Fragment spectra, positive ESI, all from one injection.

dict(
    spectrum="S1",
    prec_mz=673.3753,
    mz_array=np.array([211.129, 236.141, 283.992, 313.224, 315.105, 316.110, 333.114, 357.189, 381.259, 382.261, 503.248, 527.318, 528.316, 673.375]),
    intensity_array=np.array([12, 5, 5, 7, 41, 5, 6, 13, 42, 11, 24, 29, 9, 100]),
    ion=["C10H20NaO3+", "", "", "", "", "", "", "", "", "", "", "C26H48NaO9+", "", "precursor"]
)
Tentatively Rha-Rha-C10-C10, CCCCCCCC(CC(=O)O)OC(=O)CC(CCCCCCC)OC1OC(C)C(O)C(O)C1OC1OC(C)C(O)C(O)C1O or a related isomer (C32H58O13, [M+Na]+). Estimated probability 0.62. Eluted at 6.9 min.
Ranked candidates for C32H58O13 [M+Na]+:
  Rha-Rha-C10-C10, CCCCCCCC(CC(=O)O)OC(=O)CC(CCCCCCC)OC1OC(C)C(O)C(O)C1OC1OC(C)C(O)C(O)C1O: 0.62
  CCCCCCCC(CC(=O)O)OC(=O)CC(CCCCCCC)OC1OC(C)C(O)C(OC2OC(C)C(O)C(O)C2O)C1O: 0.06
  CCCCCCCC(CC(=O)O)OC(=O)CC(CCCCCCC)OC1(OC2OC(C)C(O)C(O)C2O)COC(C)C(O)C1O: 0.05
  CCCCCC(C)C(CC(=O)O)OC(=O)CC(OC1OC(C)C(O)C(O)C1OC1OC(C)C(O)C(O)C1O)C(C)CCCCC: 0.04
  none of these: 0.23

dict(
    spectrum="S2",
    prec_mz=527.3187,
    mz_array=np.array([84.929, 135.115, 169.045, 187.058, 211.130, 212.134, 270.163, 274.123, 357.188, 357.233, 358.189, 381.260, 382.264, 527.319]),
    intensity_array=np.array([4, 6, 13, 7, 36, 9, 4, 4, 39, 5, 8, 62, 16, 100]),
    ion=["", "", "C6H10NaO4+", "", "C10H20NaO3+", "", "", "", "", "", "", "C20H38NaO5+", "", "precursor"]
)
[M+Na]+ of C26H48O9; probably Rha-C10-C10, CCCCCCCC(CC(=O)O)OC(=O)CC(CCCCCCC)OC1OC(C)C(O)C(O)C1O or a near isomer. Estimated probability 0.77. Eluted at 7.4 min.
Ranked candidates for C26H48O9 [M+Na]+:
  Rha-C10-C10, CCCCCCCC(CC(=O)O)OC(=O)CC(CCCCCCC)OC1OC(C)C(O)C(O)C1O: 0.77
  none of these: 0.23

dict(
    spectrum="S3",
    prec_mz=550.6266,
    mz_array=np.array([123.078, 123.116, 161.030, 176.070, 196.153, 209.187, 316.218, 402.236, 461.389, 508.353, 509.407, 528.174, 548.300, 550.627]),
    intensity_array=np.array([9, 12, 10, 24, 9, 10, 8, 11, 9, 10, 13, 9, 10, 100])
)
Ion formula probably C38H80N+. A better scan would help confirm this. Eluted at 11.5 min.

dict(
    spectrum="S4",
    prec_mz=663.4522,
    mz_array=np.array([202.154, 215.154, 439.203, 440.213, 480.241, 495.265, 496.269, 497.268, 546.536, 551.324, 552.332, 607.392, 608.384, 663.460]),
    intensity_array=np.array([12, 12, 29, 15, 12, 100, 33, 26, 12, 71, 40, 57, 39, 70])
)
No confident formula. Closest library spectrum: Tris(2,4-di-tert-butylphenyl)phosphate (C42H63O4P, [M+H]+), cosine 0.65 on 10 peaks; too weak to name it. Eluted at 7.8 min.

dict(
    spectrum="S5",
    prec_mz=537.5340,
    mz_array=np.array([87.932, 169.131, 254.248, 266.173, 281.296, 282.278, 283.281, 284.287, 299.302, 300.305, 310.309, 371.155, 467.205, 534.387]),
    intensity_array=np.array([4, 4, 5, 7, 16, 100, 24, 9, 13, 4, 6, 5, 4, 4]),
    ion=["", "", "C16H32NO+", "", "C18H37N2+", "C18H36NO+", "", "", "C18H39N2O+", "", "C20H40NO+", "", "", ""]
)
Ion C34H69N2O2+, likely [M+H]+ of C34H68N2O2; structure open. A better scan would help confirm this. Estimated probability 0.77. Eluted at 10.6 min.
Ranked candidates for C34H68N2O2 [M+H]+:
  N-[2-(hexadecanoylamino)ethyl]hexadecanamide, CCCCCCCCCCCCCCCC(=O)NCCNC(=O)CCCCCCCCCCCCCCC: 0.21
  2-hexyl-N-[2-(2-hexyldecanoylamino)ethyl]decanamide, CCCCCCCCC(CCCCCC)C(=O)NCCNC(=O)C(CCCCCC)CCCCCCCC: 0.03
  none of these: 0.76

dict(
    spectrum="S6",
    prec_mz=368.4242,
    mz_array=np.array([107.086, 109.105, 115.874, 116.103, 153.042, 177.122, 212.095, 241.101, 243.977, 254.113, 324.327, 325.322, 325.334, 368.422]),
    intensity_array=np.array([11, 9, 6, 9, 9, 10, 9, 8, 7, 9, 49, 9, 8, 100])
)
Ion formula probably C25H54N+. A better scan would help confirm this. Eluted at 8.8 min.

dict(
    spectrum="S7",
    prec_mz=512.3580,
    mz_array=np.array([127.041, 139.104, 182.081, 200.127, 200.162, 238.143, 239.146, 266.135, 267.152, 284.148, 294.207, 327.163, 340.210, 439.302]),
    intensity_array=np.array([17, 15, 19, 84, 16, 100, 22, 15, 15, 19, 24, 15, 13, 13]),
    ion=["", "", "C9H12NO3+", "C10H18NO3+", "C11H22NO2+", "C13H20NO3+", "", "", "", "C14H22NO5+", "C17H28NO3+", "", "C18H30NO5+", "C25H43O6+"]
)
Ion formula probably C28H50NO7+. Estimated probability 0.57. Eluted at 8.6 min.

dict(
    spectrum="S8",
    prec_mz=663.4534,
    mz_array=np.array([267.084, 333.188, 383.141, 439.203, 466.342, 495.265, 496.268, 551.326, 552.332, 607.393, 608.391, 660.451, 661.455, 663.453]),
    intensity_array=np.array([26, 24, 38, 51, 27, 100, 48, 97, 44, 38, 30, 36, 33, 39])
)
[M+H]+ of C42H63O4P; best candidate, uncertain: Tris(2,4-di-tert-butylphenyl)phosphate, CC(C)(C)c1ccc(OP(=O)(Oc2ccc(C(C)(C)C)cc2C(C)(C)C)Oc2ccc(C(C)(C)C)cc2C(C)(C)C)c(C(C)(C)C)c1. Eluted at 9.9 min.

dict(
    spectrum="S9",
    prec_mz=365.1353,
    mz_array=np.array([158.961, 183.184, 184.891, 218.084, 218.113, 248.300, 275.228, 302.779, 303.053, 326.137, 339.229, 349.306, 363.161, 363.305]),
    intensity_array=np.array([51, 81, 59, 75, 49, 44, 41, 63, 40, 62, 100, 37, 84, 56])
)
Ion formula probably C20H22NaO5+. A better scan would help confirm this. Some main peaks are unassigned, so the spectrum may be mixed. Eluted at 12.0 min.

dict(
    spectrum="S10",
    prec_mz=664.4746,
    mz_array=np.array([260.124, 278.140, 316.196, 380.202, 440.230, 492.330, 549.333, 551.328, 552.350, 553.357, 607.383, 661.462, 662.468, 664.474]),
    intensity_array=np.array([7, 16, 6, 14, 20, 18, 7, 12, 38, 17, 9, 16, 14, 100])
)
Tentative formulas, best first: C38H66NO8+ (66% of fragment height). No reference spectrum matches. Eluted at 10.7 min.

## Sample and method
Organism or sample type: Staphylococcus aureus
Mass spectrometer: maXis
Study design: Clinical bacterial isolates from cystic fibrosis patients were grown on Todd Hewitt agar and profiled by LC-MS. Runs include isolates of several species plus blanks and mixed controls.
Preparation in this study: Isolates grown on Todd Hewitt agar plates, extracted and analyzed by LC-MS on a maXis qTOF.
Medium: Todd Hewitt agar
Material: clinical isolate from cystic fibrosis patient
Data set: CF Strains Todd Hewitt Agar
